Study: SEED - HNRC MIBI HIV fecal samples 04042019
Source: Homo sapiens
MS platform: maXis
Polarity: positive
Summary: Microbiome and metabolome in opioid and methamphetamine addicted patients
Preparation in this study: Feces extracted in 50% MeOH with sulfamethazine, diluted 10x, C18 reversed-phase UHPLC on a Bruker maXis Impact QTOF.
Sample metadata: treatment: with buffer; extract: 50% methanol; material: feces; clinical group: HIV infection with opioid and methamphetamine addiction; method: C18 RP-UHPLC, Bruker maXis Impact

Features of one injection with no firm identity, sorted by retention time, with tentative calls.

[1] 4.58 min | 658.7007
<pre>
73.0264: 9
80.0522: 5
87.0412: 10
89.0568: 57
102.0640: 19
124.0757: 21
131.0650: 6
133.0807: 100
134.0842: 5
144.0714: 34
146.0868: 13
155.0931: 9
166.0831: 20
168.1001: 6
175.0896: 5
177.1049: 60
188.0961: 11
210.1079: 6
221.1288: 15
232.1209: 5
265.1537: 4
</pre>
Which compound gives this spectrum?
Small ions: 155.0931 C6H11N4O+, 124.0757 C7H10NO+. No formula scored well. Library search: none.

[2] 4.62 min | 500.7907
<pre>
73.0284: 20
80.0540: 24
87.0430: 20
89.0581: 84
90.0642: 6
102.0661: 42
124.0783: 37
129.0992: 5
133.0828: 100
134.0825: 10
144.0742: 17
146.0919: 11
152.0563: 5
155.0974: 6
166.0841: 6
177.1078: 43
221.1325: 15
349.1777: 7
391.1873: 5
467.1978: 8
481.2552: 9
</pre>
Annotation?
Small ions: 102.0661 C3H8N3O+, 73.0284 C3H5O2+. No formula scored well. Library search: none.

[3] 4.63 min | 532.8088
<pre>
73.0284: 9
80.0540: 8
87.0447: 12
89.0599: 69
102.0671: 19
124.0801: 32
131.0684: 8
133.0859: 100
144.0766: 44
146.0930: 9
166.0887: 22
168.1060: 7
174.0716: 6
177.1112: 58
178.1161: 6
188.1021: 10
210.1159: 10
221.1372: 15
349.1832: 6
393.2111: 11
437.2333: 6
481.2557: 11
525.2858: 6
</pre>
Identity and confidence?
Small ions: 146.0930 C5H12N3O2+, 144.0766 C5H10N3O2+, 89.0599 C4H9O2+, 87.0447 C4H7O2+, 73.0284 C3H5O2+. No formula scored well. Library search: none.

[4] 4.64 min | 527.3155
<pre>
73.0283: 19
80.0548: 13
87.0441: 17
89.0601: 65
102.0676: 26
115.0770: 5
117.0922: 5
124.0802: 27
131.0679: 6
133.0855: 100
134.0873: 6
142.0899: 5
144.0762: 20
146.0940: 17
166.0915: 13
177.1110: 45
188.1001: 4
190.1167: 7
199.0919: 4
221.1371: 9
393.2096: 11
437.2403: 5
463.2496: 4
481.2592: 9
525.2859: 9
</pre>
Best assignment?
Small ions: 89.0601 C4H9O2+, 87.0441 C4H7O2+, 73.0283 C3H5O2+. No formula scored well. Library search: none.

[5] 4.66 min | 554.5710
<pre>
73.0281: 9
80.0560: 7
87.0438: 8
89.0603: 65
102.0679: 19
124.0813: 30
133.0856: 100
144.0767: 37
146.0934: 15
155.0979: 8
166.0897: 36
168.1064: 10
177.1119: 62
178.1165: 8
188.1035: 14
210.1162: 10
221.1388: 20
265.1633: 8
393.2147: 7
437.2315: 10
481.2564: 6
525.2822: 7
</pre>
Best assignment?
Small ions: 144.0767 C5H10N3O2+, 89.0603 C4H9O2+, 87.0438 C4H7O2+, 73.0281 C3H5O2+. No formula scored well. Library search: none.

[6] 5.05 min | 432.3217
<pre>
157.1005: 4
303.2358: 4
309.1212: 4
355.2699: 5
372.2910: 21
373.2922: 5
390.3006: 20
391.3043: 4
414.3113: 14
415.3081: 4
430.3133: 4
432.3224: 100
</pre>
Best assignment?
C25H42N3O3+; most likely C25H41N3O3 as [M+H]+. No structure assigned.
Possible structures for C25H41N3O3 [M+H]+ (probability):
  CC1(C)C2CC3=C(CCCC4CCNC(N)=N4)C(=O)CC31C(CCCCO)C(CO)C2 (in silico), p=13%
  CCCCCCC1C(C(=O)O)CC2CC3=C(CCCCN=C(N)N)C(=O)CC31C2(C)C (in silico), p=4%
  CC1(C)C2CC3=C(CCC(O)CCN=C(N)N)C(=O)CC31C(C1CCCC1)C(CO)C2 (in silico), p=3%
  something else, p=80%
Peak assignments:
  157.1005 = C12H13+
  372.2910 = C24H38NO2+ (CH4N2O lost)
  390.3006 = C24H40NO3+ (CH2N2 lost)
  414.3113 = C25H40N3O2+ (H2O lost)
  432.3224 = precursor

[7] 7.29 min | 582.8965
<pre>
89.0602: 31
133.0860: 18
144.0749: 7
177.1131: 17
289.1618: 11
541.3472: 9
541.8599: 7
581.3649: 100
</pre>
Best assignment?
Small ions: 89.0602 C4H9O2+. No formula scored well. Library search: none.
